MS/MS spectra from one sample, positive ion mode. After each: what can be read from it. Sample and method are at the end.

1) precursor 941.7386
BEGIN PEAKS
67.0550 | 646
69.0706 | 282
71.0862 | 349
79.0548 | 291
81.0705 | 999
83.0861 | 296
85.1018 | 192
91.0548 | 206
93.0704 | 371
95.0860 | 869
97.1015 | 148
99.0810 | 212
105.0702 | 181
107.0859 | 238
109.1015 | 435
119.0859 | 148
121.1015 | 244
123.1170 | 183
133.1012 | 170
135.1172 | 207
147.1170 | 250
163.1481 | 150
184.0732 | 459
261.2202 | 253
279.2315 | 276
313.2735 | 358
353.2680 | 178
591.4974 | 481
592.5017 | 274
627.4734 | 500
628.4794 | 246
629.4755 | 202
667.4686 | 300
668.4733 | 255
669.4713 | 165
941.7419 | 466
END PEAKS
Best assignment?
Fragments with one fitting formula: 163.1481 C12H19+, 147.1170 C11H15+, 135.1172 C10H15+, 133.1012 C10H13+, 123.1170 C9H15+, 121.1015 C9H13+, 119.0859 C9H11+, 109.1015 C8H13+, 107.0859 C8H11+, 105.0702 C8H9+, 97.1015 C7H13+, 95.0860 C7H11+, 93.0704 C7H9+, 91.0548 C7H7+, 85.1018 C6H13+, 83.0861 C6H11+, 81.0705 C6H9+, 79.0548 C6H7+, 71.0862 C5H11+, 69.0706 C5H9+, 67.0550 C5H7+. Often a marker: 91.0548 (benzyl or tropylium); isomers are possible. It comes off at 663 s.

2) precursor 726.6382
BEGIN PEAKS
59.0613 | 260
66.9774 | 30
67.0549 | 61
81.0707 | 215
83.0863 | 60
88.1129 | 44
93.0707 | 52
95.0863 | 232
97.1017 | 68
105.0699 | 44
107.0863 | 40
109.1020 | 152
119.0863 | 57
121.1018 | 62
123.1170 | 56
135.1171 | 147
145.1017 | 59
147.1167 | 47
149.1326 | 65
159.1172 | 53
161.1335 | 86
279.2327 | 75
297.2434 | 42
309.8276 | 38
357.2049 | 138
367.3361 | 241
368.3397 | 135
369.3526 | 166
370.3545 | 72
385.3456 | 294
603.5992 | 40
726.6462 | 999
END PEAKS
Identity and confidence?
Tentatively the lipid CE 20:2;O2 (C47H80O4, [M+NH4]+). (p = 0.67). It comes off at 663 s.
Assigned peaks: 67.0549: C5H7+ | 81.0707: C6H9+ | 83.0863: C6H11+ | 93.0707: C7H9+ | 95.0863: C7H11+ | 97.1017: C7H13+ | 105.0699: C8H9+ | 107.0863: C8H11+ | 109.1020: C8H13+ | 119.0863: C9H11+ | 121.1018: C9H13+ | 123.1170: C9H15+ | 135.1171: C10H15+ | 145.1017: C11H13+ | 147.1167: C11H15+ | 149.1326: C11H17+ | 159.1172: C12H15+ | 161.1335: C12H17+ | 279.2327: C18H31O2+ | 297.2434: C18H33O3+ | 357.2049: C22H29O4+ | 367.3361: C27H43+ | 369.3526: C27H45+ | 385.3456: C27H45O+ | 726.6462: C47H84NO4+ (precursor)

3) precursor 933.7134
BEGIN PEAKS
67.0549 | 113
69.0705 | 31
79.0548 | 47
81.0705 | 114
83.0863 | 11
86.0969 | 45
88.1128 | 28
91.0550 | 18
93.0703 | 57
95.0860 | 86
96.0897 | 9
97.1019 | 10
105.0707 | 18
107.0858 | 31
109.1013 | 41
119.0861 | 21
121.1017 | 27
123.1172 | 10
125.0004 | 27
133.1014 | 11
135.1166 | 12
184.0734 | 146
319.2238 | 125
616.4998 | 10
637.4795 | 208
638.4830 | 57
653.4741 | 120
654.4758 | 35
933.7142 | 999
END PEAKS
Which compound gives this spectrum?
Fragments with one fitting formula: 135.1166 C10H15+, 133.1014 C10H13+, 121.1017 C9H13+, 119.0861 C9H11+, 109.1013 C8H13+, 107.0858 C8H11+, 105.0707 C8H9+, 95.0860 C7H11+, 93.0703 C7H9+, 91.0550 C7H7+, 88.1128 C5H14N+, 86.0969 C5H12N+, 83.0863 C6H11+, 81.0705 C6H9+, 79.0548 C6H7+, 69.0705 C5H9+, 67.0549 C5H7+. It comes off at 663 s.

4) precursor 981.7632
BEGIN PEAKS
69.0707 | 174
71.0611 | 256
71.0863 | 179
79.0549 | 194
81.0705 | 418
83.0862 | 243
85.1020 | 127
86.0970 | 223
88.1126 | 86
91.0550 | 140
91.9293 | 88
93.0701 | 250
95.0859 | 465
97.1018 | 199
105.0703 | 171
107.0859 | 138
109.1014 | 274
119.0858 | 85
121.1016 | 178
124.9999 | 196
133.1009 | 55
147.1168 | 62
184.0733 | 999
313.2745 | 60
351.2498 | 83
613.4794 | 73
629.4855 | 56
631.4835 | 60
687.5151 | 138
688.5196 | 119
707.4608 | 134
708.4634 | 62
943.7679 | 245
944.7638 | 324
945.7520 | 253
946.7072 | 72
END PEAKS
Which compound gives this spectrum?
Fragments with one fitting formula: 147.1168 C11H15+, 133.1009 C10H13+, 121.1016 C9H13+, 119.0858 C9H11+, 109.1014 C8H13+, 107.0859 C8H11+, 105.0703 C8H9+, 97.1018 C7H13+, 95.0859 C7H11+, 93.0701 C7H9+, 91.0550 C7H7+, 88.1126 C5H14N+, 86.0970 C5H12N+, 85.1020 C6H13+, 83.0862 C6H11+, 81.0705 C6H9+, 79.0549 C6H7+, 71.0863 C5H11+, 71.0611 C3H7N2+, 69.0707 C5H9+. It comes off at 663 s.

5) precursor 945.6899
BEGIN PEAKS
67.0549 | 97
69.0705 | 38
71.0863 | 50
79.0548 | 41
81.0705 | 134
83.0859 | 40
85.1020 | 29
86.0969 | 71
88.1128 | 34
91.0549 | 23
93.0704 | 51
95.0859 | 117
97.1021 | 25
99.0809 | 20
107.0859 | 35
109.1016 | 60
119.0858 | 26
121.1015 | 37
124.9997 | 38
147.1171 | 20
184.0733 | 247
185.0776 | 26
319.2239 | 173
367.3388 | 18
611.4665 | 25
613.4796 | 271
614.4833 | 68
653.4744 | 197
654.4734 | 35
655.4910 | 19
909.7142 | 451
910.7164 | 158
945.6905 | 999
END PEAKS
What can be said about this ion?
Precursor loses HCl to 909.7142. Fragments with one fitting formula: 121.1015 C9H13+, 119.0858 C9H11+, 109.1016 C8H13+, 107.0859 C8H11+, 97.1021 C7H13+, 95.0859 C7H11+, 93.0704 C7H9+, 91.0549 C7H7+, 88.1128 C5H14N+, 86.0969 C5H12N+, 85.1020 C6H13+, 83.0859 C6H11+, 81.0705 C6H9+, 79.0548 C6H7+, 71.0863 C5H11+, 69.0705 C5H9+, 67.0549 C5H7+. It comes off at 664 s.

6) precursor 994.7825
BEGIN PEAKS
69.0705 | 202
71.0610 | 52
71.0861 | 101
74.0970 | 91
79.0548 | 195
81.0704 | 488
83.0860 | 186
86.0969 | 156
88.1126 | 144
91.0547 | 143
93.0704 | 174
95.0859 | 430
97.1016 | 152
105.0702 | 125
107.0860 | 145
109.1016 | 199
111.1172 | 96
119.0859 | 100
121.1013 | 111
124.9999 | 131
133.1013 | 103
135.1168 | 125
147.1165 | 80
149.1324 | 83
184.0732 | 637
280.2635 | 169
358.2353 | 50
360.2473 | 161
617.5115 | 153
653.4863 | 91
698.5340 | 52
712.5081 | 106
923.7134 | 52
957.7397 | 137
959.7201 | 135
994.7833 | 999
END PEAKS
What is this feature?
Fragments with one fitting formula: 149.1324 C11H17+, 135.1168 C10H15+, 133.1013 C10H13+, 121.1013 C9H13+, 119.0859 C9H11+, 111.1172 C8H15+, 109.1016 C8H13+, 107.0860 C8H11+, 105.0702 C8H9+, 97.1016 C7H13+, 95.0859 C7H11+, 93.0704 C7H9+, 91.0547 C7H7+, 88.1126 C5H14N+, 86.0969 C5H12N+, 83.0860 C6H11+, 81.0704 C6H9+, 79.0548 C6H7+, 74.0970 C4H12N+, 71.0861 C5H11+, 71.0610 C3H7N2+, 69.0705 C5H9+. Often a marker: 91.0547 (benzyl or tropylium); isomers are possible. It comes off at 664 s.

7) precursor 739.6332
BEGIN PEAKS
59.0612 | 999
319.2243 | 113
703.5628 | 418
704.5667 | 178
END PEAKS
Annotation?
Tentative composition C47H83N2O4+. Another ion of the same compound would help confirm this. (p = 0.58). It comes off at 665 s.
Assigned peaks: 59.0612: C2H7N2+

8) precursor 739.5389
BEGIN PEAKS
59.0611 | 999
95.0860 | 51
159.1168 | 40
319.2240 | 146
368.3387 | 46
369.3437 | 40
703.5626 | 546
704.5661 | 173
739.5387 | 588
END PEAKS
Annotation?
Precursor loses HCl to 703.5626. Fragments with one fitting formula: 95.0860 C7H11+, 59.0611 C2H7N2+. It comes off at 665 s.

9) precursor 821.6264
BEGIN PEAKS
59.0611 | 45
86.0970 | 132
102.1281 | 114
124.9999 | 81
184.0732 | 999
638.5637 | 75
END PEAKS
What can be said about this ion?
Fragments with one fitting formula: 102.1281 C6H16N+, 86.0970 C5H12N+. It comes off at 665 s.

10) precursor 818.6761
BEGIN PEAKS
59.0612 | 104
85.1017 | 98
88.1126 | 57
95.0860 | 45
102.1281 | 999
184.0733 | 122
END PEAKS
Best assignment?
Fragments with one fitting formula: 102.1281 C6H16N+, 88.1126 C5H14N+, 85.1017 C6H13+, 59.0612 C2H7N2+. It comes off at 665 s.

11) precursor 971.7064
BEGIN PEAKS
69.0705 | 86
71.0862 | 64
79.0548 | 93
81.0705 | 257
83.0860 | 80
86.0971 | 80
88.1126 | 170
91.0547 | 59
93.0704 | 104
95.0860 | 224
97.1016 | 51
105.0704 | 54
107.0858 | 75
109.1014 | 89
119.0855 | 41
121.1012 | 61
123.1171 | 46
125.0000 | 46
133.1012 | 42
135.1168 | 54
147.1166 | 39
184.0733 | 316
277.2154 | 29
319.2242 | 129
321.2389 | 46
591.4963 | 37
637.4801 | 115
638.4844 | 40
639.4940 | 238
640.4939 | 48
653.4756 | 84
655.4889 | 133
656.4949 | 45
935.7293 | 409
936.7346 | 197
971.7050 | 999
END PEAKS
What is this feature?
Fragments with one fitting formula: 147.1166 C11H15+, 135.1168 C10H15+, 133.1012 C10H13+, 123.1171 C9H15+, 121.1012 C9H13+, 119.0855 C9H11+, 109.1014 C8H13+, 107.0858 C8H11+, 105.0704 C8H9+, 97.1016 C7H13+, 95.0860 C7H11+, 93.0704 C7H9+, 91.0547 C7H7+, 88.1126 C5H14N+, 86.0971 C5H12N+, 83.0860 C6H11+, 81.0705 C6H9+, 79.0548 C6H7+, 71.0862 C5H11+, 69.0705 C5H9+. It comes off at 665 s.

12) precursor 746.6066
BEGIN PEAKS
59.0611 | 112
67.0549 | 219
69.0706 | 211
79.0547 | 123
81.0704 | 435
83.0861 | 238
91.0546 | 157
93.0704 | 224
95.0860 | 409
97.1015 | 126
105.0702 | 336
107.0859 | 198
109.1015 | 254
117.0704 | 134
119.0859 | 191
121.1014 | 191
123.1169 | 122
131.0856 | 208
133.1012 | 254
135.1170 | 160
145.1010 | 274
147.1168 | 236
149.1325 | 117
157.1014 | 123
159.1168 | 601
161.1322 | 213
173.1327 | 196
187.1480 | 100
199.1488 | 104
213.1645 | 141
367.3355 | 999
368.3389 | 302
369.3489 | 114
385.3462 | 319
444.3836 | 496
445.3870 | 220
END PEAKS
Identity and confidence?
Tentative composition C47H81NNaO4+. Another ion of the same compound would help confirm this. (p = 0.71). It comes off at 665 s.
Assigned peaks: 67.0549: C5H7+ | 69.0706: C5H9+ | 79.0547: C6H7+ | 81.0704: C6H9+ | 83.0861: C6H11+ | 91.0546: C7H7+ | 93.0704: C7H9+ | 95.0860: C7H11+ | 97.1015: C7H13+ | 105.0702: C8H9+ | 107.0859: C8H11+ | 109.1015: C8H13+ | 117.0704: C9H9+ | 119.0859: C9H11+ | 121.1014: C9H13+ | 123.1169: C9H15+ | 131.0856: C10H11+ | 133.1012: C10H13+ | 135.1170: C10H15+ | 145.1010: C11H13+ | 147.1168: C11H15+ | 149.1325: C11H17+ | 157.1014: C12H13+ | 159.1168: C12H15+ | 161.1322: C12H17+ | 173.1327: C13H17+ | 187.1480: C14H19+ | 199.1488: C15H19+ | 213.1645: C16H21+

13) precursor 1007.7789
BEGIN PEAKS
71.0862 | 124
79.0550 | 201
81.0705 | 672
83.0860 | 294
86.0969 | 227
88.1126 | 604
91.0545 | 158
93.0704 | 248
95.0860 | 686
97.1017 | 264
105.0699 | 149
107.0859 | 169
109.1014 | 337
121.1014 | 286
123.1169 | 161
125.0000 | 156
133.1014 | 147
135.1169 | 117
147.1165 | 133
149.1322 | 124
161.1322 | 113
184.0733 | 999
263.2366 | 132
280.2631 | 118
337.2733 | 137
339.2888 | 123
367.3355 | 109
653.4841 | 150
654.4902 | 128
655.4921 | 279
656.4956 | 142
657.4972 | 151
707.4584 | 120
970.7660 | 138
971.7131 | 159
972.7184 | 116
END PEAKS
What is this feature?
Fragments with one fitting formula: 161.1322 C12H17+, 149.1322 C11H17+, 147.1165 C11H15+, 135.1169 C10H15+, 133.1014 C10H13+, 123.1169 C9H15+, 121.1014 C9H13+, 109.1014 C8H13+, 107.0859 C8H11+, 105.0699 C8H9+, 97.1017 C7H13+, 95.0860 C7H11+, 93.0704 C7H9+, 91.0545 C7H7+, 88.1126 C5H14N+, 86.0969 C5H12N+, 83.0860 C6H11+, 81.0705 C6H9+, 79.0550 C6H7+, 71.0862 C5H11+. Often a marker: 91.0545 (benzyl or tropylium); isomers are possible. It comes off at 666 s.

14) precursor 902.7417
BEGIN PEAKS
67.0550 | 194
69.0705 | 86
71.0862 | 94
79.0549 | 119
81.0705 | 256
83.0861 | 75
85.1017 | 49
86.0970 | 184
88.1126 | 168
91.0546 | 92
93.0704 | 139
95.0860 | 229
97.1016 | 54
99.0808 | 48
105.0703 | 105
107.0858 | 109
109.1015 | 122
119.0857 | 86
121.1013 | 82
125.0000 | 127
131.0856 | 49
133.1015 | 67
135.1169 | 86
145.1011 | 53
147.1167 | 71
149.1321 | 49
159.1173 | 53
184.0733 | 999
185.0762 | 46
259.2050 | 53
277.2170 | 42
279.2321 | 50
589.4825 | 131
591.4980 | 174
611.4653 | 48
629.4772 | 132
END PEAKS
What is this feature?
Fragments with one fitting formula: 159.1173 C12H15+, 147.1167 C11H15+, 145.1011 C11H13+, 135.1169 C10H15+, 133.1015 C10H13+, 121.1013 C9H13+, 119.0857 C9H11+, 109.1015 C8H13+, 107.0858 C8H11+, 105.0703 C8H9+, 97.1016 C7H13+, 95.0860 C7H11+, 93.0704 C7H9+, 91.0546 C7H7+, 88.1126 C5H14N+, 86.0970 C5H12N+, 83.0861 C6H11+, 81.0705 C6H9+, 79.0549 C6H7+, 71.0862 C5H11+, 69.0705 C5H9+, 67.0550 C5H7+. It comes off at 667 s.

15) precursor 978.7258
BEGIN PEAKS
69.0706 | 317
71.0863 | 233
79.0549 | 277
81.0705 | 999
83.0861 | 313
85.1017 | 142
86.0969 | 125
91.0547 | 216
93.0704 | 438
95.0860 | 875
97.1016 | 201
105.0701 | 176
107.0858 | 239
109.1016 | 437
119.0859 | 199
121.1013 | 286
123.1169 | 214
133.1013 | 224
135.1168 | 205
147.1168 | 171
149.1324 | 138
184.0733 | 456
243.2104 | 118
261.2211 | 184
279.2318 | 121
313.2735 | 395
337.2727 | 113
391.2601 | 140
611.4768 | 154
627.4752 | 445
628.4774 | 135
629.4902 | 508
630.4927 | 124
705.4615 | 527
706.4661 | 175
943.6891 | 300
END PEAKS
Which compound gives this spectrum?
Precursor loses H2O + NH3 to 943.6891. Fragments with one fitting formula: 149.1324 C11H17+, 147.1168 C11H15+, 135.1168 C10H15+, 133.1013 C10H13+, 123.1169 C9H15+, 121.1013 C9H13+, 119.0859 C9H11+, 109.1016 C8H13+, 107.0858 C8H11+, 105.0701 C8H9+, 97.1016 C7H13+, 95.0860 C7H11+, 93.0704 C7H9+, 91.0547 C7H7+, 86.0969 C5H12N+, 85.1017 C6H13+, 83.0861 C6H11+, 81.0705 C6H9+, 79.0549 C6H7+, 71.0863 C5H11+, 69.0706 C5H9+. Often a marker: 91.0547 (benzyl or tropylium); isomers are possible. It comes off at 667 s.

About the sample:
Sample origin: Homo sapiens
Preparation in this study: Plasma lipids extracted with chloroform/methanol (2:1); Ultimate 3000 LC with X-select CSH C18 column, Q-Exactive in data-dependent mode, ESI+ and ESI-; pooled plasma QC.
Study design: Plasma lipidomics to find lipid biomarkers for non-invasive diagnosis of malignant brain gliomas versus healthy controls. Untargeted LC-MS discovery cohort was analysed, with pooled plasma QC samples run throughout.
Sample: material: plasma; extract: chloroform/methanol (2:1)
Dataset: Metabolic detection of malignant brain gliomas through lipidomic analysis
Keywords: Malignant brain gliomas, Lipidomics
Accession: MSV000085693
